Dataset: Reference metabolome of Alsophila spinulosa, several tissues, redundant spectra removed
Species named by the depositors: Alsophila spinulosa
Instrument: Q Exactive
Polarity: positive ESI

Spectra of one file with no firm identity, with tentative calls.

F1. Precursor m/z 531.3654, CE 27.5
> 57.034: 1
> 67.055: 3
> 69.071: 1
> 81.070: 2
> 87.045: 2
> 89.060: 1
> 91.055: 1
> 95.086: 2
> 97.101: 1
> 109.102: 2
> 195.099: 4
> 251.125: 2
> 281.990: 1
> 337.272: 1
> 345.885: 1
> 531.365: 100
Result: Tentative composition C30H52NaO6+.
Annotated peaks: 57.034 C3H5O+; 67.055 C5H7+; 69.071 C5H9+; 81.070 C6H9+; 87.045 C4H7O2+; 91.055 C7H7+; 95.086 C7H11+; 97.101 C7H13+; 109.102 C8H13+; 195.099 C9H16NaO3+; 251.125 C12H20NaO4+; 337.272 C19H38NaO3+ (C11H14O3 lost); 531.365 C30H52NaO6+ precursor

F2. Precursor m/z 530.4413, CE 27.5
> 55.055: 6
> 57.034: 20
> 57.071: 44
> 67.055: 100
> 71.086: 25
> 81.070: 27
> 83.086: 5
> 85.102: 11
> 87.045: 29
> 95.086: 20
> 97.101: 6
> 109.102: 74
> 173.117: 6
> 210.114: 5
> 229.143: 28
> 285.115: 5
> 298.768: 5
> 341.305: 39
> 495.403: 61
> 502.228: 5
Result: Tentative composition C30H60NO6+. Estimated probability 0.83.
Annotated peaks: 55.055 C4H7+; 57.034 C3H5O+; 57.071 C4H9+; 67.055 C5H7+; 71.086 C5H11+; 81.070 C6H9+; 83.086 C6H11+; 85.102 C6H13+; 87.045 C4H7O2+; 95.086 C7H11+; 97.101 C7H13+; 109.102 C8H13+; 173.117 C9H17O3+; 229.143 C12H21O4+; 341.305 C21H41O3+ (C9H19NO3 lost); 495.403 C30H55O5+ (H2O + NH3 lost)

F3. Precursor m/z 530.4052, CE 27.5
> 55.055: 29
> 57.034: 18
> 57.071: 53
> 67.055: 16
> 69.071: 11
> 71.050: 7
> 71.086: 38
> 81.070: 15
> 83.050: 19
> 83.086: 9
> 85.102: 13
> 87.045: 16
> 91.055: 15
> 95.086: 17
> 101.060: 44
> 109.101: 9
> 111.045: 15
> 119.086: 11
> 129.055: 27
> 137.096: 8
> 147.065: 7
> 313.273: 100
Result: Low-mass fragments fit 147.065 C6H11O4+, 137.096 C9H13O+, 129.055 C6H9O3+, 119.086 C9H11+, 111.045 C6H7O2+, 109.101 C8H13+, 101.060 C5H9O2+, 91.055 C7H7+, 87.045 C4H7O2+, 83.086 C6H11+, 81.070 C6H9+. Often a marker: 91.055 (benzyl or tropylium); isomers are possible. Formula: undetermined. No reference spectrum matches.

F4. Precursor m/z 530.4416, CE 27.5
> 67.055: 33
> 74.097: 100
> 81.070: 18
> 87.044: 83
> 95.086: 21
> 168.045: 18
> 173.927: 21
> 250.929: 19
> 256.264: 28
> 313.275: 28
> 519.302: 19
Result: Tentative composition C30H60NO6+. Estimated probability 0.86.
Annotated peaks: 67.055 C5H7+; 74.097 C4H12N+; 81.070 C6H9+; 87.044 C4H7O2+; 95.086 C7H11+; 256.264 C16H34NO+; 313.275 C19H37O3+

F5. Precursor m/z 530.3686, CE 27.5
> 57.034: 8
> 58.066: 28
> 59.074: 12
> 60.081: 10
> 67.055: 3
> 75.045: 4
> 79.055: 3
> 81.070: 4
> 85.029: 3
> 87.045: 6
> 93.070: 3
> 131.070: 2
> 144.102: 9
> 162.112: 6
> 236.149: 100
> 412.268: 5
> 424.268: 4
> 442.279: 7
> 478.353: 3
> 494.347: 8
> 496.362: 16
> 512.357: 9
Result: Tentatively the lipid LDGTS 18:2;O2 (C28H51NO8, [M+H]+). Estimated probability 0.59.
Annotated peaks: 57.034 C3H5O+; 58.066 C3H8N+; 60.081 C3H10N+; 87.045 C4H7O2+; 144.102 C7H14NO2+; 162.112 C7H16NO3+; 236.149 C10H22NO5+; 412.268 C22H38NO6+ (C6H14O2 lost); 442.279 C23H40NO7+ (C5H12O lost); 494.347 C28H48NO6+ (2 H2O lost); 512.357 C28H50NO7+ (H2O lost)

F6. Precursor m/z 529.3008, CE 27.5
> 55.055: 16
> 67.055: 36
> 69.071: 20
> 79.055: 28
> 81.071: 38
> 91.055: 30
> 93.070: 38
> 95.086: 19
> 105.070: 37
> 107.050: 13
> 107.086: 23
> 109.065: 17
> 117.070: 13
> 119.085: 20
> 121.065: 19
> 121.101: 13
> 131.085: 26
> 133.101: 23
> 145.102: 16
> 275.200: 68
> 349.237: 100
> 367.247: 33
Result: Ion C27H45O10+, likely [M+H]+ of C27H44O10; structure open. Estimated probability 0.79.
Annotated peaks: 55.055 C4H7+; 67.055 C5H7+; 69.071 C5H9+; 79.055 C6H7+; 81.071 C6H9+; 91.055 C7H7+; 93.070 C7H9+; 95.086 C7H11+; 105.070 C8H9+; 107.050 C7H7O+; 107.086 C8H11+; 109.065 C7H9O+; 117.070 C9H9+; 119.085 C9H11+; 121.065 C8H9O+; 121.101 C9H13+; 131.085 C10H11+; 133.101 C10H13+; 145.102 C11H13+; 275.200 C18H27O2+; 349.237 C21H33O4+ (C6H12O6 lost); 367.247 C21H35O5+ (C6H10O5 lost)

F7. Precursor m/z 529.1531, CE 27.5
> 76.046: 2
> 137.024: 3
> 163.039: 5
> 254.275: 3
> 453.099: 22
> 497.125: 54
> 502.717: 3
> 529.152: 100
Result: Tentative composition C21H30NaO14+.

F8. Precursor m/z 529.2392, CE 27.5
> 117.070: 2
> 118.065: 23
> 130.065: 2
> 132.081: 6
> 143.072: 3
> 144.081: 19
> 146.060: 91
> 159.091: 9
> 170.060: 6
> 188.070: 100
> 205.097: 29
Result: Candidate ion formulas, none certain: C24H37N2O11+ (score 0.63, explains 91%). Under C24H37N2O11+: main product ions: 205.097 C11H13N2O2+, 188.070 C11H10NO2+, 170.060 C11H8NO+, 159.091 C10H11N2+, 146.060 C9H8NO+, 144.081 C10H10N+, 132.081 C9H10N+, 118.065 C8H8N+. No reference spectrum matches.

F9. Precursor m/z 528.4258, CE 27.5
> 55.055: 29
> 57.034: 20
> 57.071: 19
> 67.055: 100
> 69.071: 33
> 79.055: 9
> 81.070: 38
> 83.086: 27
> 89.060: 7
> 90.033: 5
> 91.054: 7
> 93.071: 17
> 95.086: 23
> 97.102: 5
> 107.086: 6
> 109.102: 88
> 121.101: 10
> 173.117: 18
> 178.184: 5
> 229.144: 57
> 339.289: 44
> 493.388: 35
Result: Tentative composition C30H58NO6+.
Annotated peaks: 55.055 C4H7+; 57.034 C3H5O+; 57.071 C4H9+; 67.055 C5H7+; 69.071 C5H9+; 79.055 C6H7+; 81.070 C6H9+; 83.086 C6H11+; 91.054 C7H7+; 93.071 C7H9+; 95.086 C7H11+; 107.086 C8H11+; 109.102 C8H13+; 121.101 C9H13+; 173.117 C9H17O3+; 229.144 C12H21O4+; 339.289 C21H39O3+ (C9H19NO3 lost); 493.388 C30H53O5+ (H2O + NH3 lost)

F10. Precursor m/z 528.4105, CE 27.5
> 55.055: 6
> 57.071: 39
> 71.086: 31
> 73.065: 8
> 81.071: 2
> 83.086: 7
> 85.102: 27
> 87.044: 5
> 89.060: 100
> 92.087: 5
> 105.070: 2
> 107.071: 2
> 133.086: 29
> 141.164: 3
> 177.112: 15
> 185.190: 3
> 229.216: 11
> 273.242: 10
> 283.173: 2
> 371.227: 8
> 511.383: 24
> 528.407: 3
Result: [M+NH4]+ of C26H54O9; probably CCCCCCCCCCOCCOCCOCCOCCOCCOCCOCCOCCO or a near isomer. Estimated probability 0.70.
Annotated peaks: 55.055 C4H7+; 57.071 C4H9+; 71.086 C5H11+; 73.065 C4H9O+; 83.086 C6H11+; 85.102 C6H13+; 87.044 C4H7O2+; 89.060 C4H9O2+; 133.086 C6H13O3+; 177.112 C8H17O4+; 229.216 C14H29O2+; 273.242 C16H33O3+; 371.227 C16H35O9+ (C10H23N lost); 511.383 C26H55O9+ (NH3 lost); 528.407 C26H58NO9+ precursor
Candidates for C26H54O9 [M+NH4]+, with the chance of each: CCCCCCCCCCOCCOCCOCCOCCOCCOCCOCCOCCO 70%; not listed 30%

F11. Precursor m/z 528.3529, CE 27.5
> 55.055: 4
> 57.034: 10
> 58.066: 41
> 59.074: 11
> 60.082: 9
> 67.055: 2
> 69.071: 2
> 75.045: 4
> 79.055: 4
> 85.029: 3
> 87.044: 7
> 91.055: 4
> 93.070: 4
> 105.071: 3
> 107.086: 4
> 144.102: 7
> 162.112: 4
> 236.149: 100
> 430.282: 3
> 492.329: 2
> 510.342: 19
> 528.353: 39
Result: Ion C28H50NO8+, likely [M+H]+ of C28H49NO8; structure open. Estimated probability 0.81.
Annotated peaks: 55.055 C4H7+; 57.034 C3H5O+; 58.066 C3H8N+; 60.082 C3H10N+; 75.045 C3H7O2+; 79.055 C6H7+; 87.044 C4H7O2+; 144.102 C7H14NO2+; 236.149 C10H22NO5+; 510.342 C28H48NO7+ (H2O lost); 528.353 C28H50NO8+ precursor

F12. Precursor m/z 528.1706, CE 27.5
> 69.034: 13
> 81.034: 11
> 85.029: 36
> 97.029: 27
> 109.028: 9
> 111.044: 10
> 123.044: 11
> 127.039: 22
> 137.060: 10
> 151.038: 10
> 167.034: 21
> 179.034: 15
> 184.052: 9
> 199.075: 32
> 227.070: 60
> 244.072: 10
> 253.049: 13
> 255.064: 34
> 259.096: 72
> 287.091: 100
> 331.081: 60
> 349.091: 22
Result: Tentative composition C23H30NO13+. Estimated probability 0.80.
Annotated peaks: 69.034 C4H5O+; 81.034 C5H5O+; 85.029 C4H5O2+; 97.029 C5H5O2+; 109.028 C6H5O2+; 111.044 C6H7O2+; 123.044 C7H7O2+; 127.039 C6H7O3+; 137.060 C8H9O2+; 151.038 C8H7O3+; 167.034 C8H7O4+; 179.034 C9H7O4+; 199.075 C13H11O2+; 227.070 C14H11O3+; 253.049 C15H9O4+; 259.096 C15H15O4+; 287.091 C16H15O5+; 331.081 C17H15O7+ (C6H15NO6 lost); 349.091 C17H17O8+ (C6H13NO5 lost)

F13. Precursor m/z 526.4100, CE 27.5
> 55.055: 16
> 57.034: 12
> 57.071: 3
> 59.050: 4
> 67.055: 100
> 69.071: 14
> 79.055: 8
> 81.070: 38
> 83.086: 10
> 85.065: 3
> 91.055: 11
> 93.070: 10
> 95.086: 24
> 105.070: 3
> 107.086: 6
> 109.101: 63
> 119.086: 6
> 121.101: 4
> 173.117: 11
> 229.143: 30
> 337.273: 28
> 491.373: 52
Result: Tentative composition C30H56NO6+.
Annotated peaks: 55.055 C4H7+; 57.034 C3H5O+; 59.050 C3H7O+; 67.055 C5H7+; 69.071 C5H9+; 79.055 C6H7+; 81.070 C6H9+; 83.086 C6H11+; 91.055 C7H7+; 93.070 C7H9+; 95.086 C7H11+; 107.086 C8H11+; 109.101 C8H13+; 119.086 C9H11+; 121.101 C9H13+; 173.117 C9H17O3+; 229.143 C12H21O4+; 337.273 C21H37O3+ (C9H19NO3 lost); 491.373 C30H51O5+ (H2O + NH3 lost)

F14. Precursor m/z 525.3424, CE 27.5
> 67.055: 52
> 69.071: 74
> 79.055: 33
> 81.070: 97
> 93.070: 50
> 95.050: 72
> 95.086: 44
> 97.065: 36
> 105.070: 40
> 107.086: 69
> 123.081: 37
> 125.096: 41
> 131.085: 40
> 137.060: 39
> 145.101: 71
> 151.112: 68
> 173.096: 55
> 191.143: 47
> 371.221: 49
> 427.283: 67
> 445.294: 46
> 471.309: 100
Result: Ion C29H49O8+, likely [M+H]+ of C29H48O8; structure open. Likely class: Steroids and steroid derivatives. Estimated probability 0.84.
Annotated peaks: 67.055 C5H7+; 69.071 C5H9+; 79.055 C6H7+; 81.070 C6H9+; 93.070 C7H9+; 95.050 C6H7O+; 95.086 C7H11+; 97.065 C6H9O+; 105.070 C8H9+; 107.086 C8H11+; 123.081 C8H11O+; 125.096 C8H13O+; 131.085 C10H11+; 137.060 C8H9O2+; 145.101 C11H13+; 151.112 C10H15O+; 173.096 C12H13O+; 191.143 C13H19O+; 427.283 C27H39O4+ (C2H10O4 lost); 445.294 C27H41O5+ (C2H8O3 lost); 471.309 C29H43O5+ (3 H2O lost)
Candidates for C29H48O8 [M+H]+, with the chance of each: CC(O)C(CC(O)C(C)(O)C1CCC2(O)C3=CC(=O)C4CC(O)C(O)CC4(C)C3CCC12C)C(C)(C)O (in silico) 19%; not listed 81%

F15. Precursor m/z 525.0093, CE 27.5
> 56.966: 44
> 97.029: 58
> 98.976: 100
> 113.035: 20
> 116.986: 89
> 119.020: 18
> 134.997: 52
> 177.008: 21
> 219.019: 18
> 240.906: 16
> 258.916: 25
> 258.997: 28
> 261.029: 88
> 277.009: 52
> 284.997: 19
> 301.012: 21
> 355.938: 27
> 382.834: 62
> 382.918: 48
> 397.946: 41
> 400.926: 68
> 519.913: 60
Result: Low-mass fragments fit 113.035 C4H5N2O2+, 97.029 C5H5O2+. Formula: undetermined. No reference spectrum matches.

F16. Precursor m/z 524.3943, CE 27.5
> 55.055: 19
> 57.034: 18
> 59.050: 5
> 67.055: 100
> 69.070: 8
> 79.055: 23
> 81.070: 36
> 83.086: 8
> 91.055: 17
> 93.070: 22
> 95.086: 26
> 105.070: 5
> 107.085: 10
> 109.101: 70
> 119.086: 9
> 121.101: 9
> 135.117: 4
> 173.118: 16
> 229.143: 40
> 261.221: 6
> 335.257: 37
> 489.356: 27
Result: Tentative composition C30H54NO6+.
Annotated peaks: 55.055 C4H7+; 57.034 C3H5O+; 59.050 C3H7O+; 67.055 C5H7+; 69.070 C5H9+; 79.055 C6H7+; 81.070 C6H9+; 83.086 C6H11+; 91.055 C7H7+; 93.070 C7H9+; 95.086 C7H11+; 105.070 C8H9+; 107.085 C8H11+; 109.101 C8H13+; 119.086 C9H11+; 121.101 C9H13+; 135.117 C10H15+; 173.118 C9H17O3+; 229.143 C12H21O4+; 261.221 C18H29O+; 489.356 C30H49O5+ (H2O + NH3 lost)

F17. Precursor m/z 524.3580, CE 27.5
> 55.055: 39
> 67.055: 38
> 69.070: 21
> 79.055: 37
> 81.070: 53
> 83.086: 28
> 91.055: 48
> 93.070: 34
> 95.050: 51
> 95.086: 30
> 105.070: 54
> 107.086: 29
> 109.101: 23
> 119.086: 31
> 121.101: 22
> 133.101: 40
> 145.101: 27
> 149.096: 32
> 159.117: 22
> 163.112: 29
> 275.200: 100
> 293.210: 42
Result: Tentative composition C29H50NO7+. Estimated probability 0.78.
Annotated peaks: 55.055 C4H7+; 67.055 C5H7+; 69.070 C5H9+; 79.055 C6H7+; 81.070 C6H9+; 83.086 C6H11+; 91.055 C7H7+; 93.070 C7H9+; 95.050 C6H7O+; 95.086 C7H11+; 105.070 C8H9+; 107.086 C8H11+; 109.101 C8H13+; 119.086 C9H11+; 121.101 C9H13+; 133.101 C10H13+; 145.101 C11H13+; 149.096 C10H13O+; 159.117 C12H15+; 163.112 C11H15O+; 275.200 C18H27O2+

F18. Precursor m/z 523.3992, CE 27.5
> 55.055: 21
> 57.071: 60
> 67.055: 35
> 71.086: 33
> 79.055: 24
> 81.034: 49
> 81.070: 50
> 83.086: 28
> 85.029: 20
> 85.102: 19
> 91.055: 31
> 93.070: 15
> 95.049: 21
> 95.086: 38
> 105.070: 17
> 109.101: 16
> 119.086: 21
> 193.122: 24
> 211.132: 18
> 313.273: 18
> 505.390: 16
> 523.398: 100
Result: Precursor loses H2O to 505.390. Low-mass fragments fit 119.086 C9H11+, 109.101 C8H13+, 105.070 C8H9+, 95.086 C7H11+, 95.049 C6H7O+, 93.070 C7H9+, 91.055 C7H7+, 85.102 C6H13+, 85.029 C4H5O2+, 83.086 C6H11+, 81.070 C6H9+, 81.034 C5H5O+, 79.055 C6H7+, 71.086 C5H11+. Often a marker: 91.055 (benzyl or tropylium); isomers are possible. Formula: undetermined. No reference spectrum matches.

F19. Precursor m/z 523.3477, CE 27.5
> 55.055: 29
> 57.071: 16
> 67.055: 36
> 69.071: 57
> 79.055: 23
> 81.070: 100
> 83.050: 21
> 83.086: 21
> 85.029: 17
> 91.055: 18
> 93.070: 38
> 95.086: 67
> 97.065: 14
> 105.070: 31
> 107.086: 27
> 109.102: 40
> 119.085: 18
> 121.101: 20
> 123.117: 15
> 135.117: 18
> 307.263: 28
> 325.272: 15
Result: Low-mass fragments fit 135.117 C10H15+, 123.117 C9H15+, 121.101 C9H13+, 119.085 C9H11+, 109.102 C8H13+, 107.086 C8H11+, 105.070 C8H9+, 97.065 C6H9O+, 95.086 C7H11+, 93.070 C7H9+, 91.055 C7H7+, 85.029 C4H5O2+, 83.086 C6H11+, 83.050 C5H7O+, 81.070 C6H9+, 79.055 C6H7+. Often a marker: 91.055 (benzyl or tropylium); isomers are possible. Formula: undetermined. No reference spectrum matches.

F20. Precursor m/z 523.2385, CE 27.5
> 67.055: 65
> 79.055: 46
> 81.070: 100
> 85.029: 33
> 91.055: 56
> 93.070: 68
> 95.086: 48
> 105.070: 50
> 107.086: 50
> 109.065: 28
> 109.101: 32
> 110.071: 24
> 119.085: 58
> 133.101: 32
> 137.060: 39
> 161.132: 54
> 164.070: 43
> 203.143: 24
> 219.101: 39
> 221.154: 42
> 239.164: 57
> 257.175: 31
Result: Tentative composition C23H39O13+. Estimated probability 0.57.
Annotated peaks: 67.055 C5H7+; 79.055 C6H7+; 81.070 C6H9+; 85.029 C4H5O2+; 91.055 C7H7+; 93.070 C7H9+; 95.086 C7H11+; 105.070 C8H9+; 107.086 C8H11+; 109.065 C7H9O+; 109.101 C8H13+; 119.085 C9H11+; 133.101 C10H13+; 137.060 C8H9O2+; 161.132 C12H17+; 203.143 C14H19O+; 219.101 C13H15O3+; 221.154 C14H21O2+; 239.164 C14H23O3+; 257.175 C14H25O4+

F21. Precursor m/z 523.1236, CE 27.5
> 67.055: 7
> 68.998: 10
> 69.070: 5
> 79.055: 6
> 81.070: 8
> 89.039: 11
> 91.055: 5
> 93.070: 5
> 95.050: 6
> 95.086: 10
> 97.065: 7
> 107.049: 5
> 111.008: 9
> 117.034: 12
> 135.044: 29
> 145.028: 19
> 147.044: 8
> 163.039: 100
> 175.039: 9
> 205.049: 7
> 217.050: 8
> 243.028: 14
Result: Ion C27H23O11+, likely [M+H]+ of C27H22O11; structure open. Estimated probability 0.76.
Annotated peaks: 67.055 C5H7+; 68.998 C3HO2+; 69.070 C5H9+; 79.055 C6H7+; 81.070 C6H9+; 89.039 C7H5+; 91.055 C7H7+; 93.070 C7H9+; 95.050 C6H7O+; 95.086 C7H11+; 97.065 C6H9O+; 107.049 C7H7O+; 111.008 C5H3O3+; 117.034 C8H5O+; 135.044 C8H7O2+; 145.028 C9H5O2+; 147.044 C9H7O2+; 163.039 C9H7O3+; 175.039 C10H7O3+; 205.049 C11H9O4+; 217.050 C12H9O4+; 243.028 C13H7O5+

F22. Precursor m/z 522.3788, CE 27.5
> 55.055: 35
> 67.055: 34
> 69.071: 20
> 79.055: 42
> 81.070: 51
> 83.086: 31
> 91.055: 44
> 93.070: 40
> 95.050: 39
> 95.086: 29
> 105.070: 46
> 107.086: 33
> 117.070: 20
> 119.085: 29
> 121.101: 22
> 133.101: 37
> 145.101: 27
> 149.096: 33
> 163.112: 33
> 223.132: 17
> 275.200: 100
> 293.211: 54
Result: Ion C30H52NO6+, likely [M+NH4]+ of C30H48O6; structure open. Estimated probability 0.84.
Annotated peaks: 55.055 C4H7+; 67.055 C5H7+; 69.071 C5H9+; 79.055 C6H7+; 81.070 C6H9+; 83.086 C6H11+; 91.055 C7H7+; 93.070 C7H9+; 95.050 C6H7O+; 95.086 C7H11+; 105.070 C8H9+; 107.086 C8H11+; 117.070 C9H9+; 119.085 C9H11+; 121.101 C9H13+; 133.101 C10H13+; 145.101 C11H13+; 149.096 C10H13O+; 163.112 C11H15O+; 223.132 C13H19O3+; 275.200 C18H27O2+; 293.211 C18H29O3+
